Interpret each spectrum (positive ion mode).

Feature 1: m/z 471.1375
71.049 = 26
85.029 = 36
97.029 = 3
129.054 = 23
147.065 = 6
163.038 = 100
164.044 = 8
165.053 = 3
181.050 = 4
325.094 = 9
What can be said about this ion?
Likely metal adduct ion. RT = 5.9 min

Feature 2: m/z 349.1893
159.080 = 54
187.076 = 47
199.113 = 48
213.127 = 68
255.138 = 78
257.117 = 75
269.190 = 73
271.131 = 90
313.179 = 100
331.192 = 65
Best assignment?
Reads as calcium adduct ion (CaC16H32NO3Na+). RT = 7.5 min

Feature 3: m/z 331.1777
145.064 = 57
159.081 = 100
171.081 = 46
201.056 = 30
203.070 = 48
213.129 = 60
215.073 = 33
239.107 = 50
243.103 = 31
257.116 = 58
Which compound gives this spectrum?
Reads as calcium adduct ion (CaC15H31O5+). RT = 9.1 min

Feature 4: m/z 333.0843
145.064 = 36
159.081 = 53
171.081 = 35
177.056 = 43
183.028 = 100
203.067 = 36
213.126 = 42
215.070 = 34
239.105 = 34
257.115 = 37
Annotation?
Reads as calcium adduct ion (CaC12H21O8+). RT = 9.3 min

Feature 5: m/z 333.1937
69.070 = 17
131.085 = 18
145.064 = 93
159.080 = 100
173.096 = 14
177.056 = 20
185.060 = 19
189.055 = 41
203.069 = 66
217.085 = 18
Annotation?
Reads as calcium adduct ion (CaC13H31N3O4+). RT = 9.4 min

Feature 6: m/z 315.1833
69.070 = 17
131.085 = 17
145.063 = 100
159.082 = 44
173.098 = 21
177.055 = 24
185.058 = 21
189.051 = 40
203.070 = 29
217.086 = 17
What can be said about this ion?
Reads as calcium adduct ion (CaC15H31O4+). RT = 9.4 min

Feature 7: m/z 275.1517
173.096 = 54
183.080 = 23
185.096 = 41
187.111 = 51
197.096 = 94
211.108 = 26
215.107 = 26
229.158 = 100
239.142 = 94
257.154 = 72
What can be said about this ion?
Reads as calcium adduct ion (CaC12H27O4+). RT = 9.5 min

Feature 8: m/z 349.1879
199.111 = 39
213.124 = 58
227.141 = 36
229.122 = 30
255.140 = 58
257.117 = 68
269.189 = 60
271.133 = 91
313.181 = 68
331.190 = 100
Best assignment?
Reads as calcium adduct ion (CaC16H32NO3Na+). RT = 9.8 min

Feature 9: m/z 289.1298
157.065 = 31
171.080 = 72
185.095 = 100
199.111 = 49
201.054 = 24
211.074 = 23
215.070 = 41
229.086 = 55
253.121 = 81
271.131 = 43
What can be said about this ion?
Reads as calcium adduct ion (CaC10H26O5Na+). RT = 9.9 min

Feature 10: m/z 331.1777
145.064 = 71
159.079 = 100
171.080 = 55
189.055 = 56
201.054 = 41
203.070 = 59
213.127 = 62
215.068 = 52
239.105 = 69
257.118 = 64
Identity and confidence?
Reads as calcium adduct ion (CaC15H31O5+). RT = 12.7 min

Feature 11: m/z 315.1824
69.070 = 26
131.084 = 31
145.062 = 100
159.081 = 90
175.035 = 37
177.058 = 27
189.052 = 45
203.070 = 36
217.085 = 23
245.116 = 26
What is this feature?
Reads as calcium adduct ion (CaC15H31O4+). RT = 13.3 min

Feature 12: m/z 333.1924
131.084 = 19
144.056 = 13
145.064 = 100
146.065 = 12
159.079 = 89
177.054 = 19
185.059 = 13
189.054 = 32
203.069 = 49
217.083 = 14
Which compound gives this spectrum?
Reads as calcium adduct ion (CaC13H31N3O4+). RT = 13.3 min

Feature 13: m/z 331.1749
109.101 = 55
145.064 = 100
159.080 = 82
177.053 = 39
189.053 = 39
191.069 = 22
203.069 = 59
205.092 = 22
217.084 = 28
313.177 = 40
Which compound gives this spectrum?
Reads as calcium adduct ion (CaC15H31O5+). RT = 13.5 min

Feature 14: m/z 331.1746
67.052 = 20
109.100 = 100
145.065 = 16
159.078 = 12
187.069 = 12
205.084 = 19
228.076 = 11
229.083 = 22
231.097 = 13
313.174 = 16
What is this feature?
Best ion formula, uncertain: C16H27O7+. This spectrum alone may not be enough to confirm it. RT = 13.9 min.
Fragment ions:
  m/z 229.083 C14H13O3+
  m/z 159.078 C11H11O+
  m/z 145.065 C10H9O+
  m/z 109.100 C8H13+

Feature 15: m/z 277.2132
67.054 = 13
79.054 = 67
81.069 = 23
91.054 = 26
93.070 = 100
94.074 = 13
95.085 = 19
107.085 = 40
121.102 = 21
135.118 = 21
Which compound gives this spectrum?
Tentatively the lipid FA 18:3;O (C18H30O3, [M+H-H2O]+). RT = 14.8 min.
Fragment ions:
  m/z 135.118 C10H15+
  m/z 121.102 C9H13+
  m/z 107.085 C8H11+
  m/z 95.085 C7H11+
  m/z 93.070 C7H9+
  m/z 91.054 C7H7+
  m/z 81.069 C6H9+
  m/z 79.054 C6H7+
  m/z 67.054 C5H7+

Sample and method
Organism or sample type: Eremophila scoparia
Acquired on: micrOTOF-Q II
Preparation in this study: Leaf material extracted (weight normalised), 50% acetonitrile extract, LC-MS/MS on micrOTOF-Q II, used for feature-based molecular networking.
Setting: eremean
Phylogenetic clade: h14
Material: leaf extract
Data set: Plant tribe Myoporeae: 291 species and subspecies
Keywords: Eremophila, Scrophulariaceae, Myoporeae, diterpenoid, serrulatane, viscidane
MassIVE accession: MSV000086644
